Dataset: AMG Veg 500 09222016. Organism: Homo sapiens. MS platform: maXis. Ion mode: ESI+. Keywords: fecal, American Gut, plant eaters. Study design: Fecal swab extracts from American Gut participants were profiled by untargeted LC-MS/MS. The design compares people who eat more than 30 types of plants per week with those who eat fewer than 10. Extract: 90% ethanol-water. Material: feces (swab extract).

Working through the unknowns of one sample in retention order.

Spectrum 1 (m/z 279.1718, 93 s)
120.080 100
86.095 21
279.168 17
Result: C15H23N2O3+; most likely C15H22N2O3 as [M+H]+. No structure assigned. Class: Carboxylic acids and derivatives. A better scan would help confirm this.
Assigned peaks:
- 120.080 = C8H10N+
- 279.168 = C15H23N2O3+ precursor
Chance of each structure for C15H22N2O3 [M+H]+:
- H-Phe-Leu-OH, CC(C)CC(NC(=O)C(N)Cc1ccccc1)C(=O)O: 18%
- Phenylalanylisoleucine, CCC(C)C(NC(=O)C(N)Cc1ccccc1)C(=O)O: 3%
- other: 79%

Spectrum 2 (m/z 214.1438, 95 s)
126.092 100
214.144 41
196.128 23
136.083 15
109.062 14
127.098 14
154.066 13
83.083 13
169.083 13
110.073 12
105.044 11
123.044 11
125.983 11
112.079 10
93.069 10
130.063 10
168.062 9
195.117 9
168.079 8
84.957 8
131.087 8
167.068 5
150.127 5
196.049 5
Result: Composition C11H20NO3+; not identified further.

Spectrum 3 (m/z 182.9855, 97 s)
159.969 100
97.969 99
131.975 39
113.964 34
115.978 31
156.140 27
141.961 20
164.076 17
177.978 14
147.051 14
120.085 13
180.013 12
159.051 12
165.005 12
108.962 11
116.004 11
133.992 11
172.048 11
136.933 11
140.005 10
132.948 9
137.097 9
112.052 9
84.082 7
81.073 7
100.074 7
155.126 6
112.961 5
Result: Reads as inorganic or metal-containing ion.

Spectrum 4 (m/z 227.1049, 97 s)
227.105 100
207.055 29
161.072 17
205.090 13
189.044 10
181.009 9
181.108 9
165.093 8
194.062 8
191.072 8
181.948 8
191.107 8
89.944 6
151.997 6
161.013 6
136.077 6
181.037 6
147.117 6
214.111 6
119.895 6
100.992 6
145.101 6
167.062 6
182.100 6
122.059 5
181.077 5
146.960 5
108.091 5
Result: Fragments with one fitting formula: 147.117 C11H15+, 145.101 C11H13+.

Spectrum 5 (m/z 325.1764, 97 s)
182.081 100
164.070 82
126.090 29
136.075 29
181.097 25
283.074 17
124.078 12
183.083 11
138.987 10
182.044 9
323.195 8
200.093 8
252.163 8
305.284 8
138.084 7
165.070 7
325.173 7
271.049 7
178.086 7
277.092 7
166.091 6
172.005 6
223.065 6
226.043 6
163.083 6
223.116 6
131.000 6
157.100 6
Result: Ion formula probably C16H25N2O5+.
Assigned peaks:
- 126.090 = C7H12NO+
- 136.075 = C8H10NO+
- 164.070 = C9H10NO2+
- 178.086 = C10H12NO2+
- 181.097 = C9H13N2O2+
- 182.044 = C8H8NO4+
- 182.081 = C9H12NO3+
- 325.173 = C16H25N2O5+ precursor

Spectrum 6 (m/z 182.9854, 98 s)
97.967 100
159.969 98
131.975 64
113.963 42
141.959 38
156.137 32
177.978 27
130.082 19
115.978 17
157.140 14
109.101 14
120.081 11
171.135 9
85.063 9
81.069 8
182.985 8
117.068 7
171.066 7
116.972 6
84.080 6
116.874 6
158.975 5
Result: Reads as inorganic or metal-containing ion.

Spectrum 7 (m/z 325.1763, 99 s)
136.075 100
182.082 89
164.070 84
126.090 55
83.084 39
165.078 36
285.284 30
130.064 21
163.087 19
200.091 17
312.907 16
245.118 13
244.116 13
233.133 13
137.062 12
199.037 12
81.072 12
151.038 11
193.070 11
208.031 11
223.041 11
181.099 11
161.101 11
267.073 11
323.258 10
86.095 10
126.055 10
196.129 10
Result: Ion formula probably C16H25N2O5+.

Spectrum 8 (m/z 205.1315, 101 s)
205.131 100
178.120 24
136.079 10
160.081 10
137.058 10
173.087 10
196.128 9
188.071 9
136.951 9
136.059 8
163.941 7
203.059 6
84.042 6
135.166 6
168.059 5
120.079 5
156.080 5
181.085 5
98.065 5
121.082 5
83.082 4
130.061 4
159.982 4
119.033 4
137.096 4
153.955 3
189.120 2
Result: Composition C10H18N2NaO+; not identified further. A better scan would help confirm this.
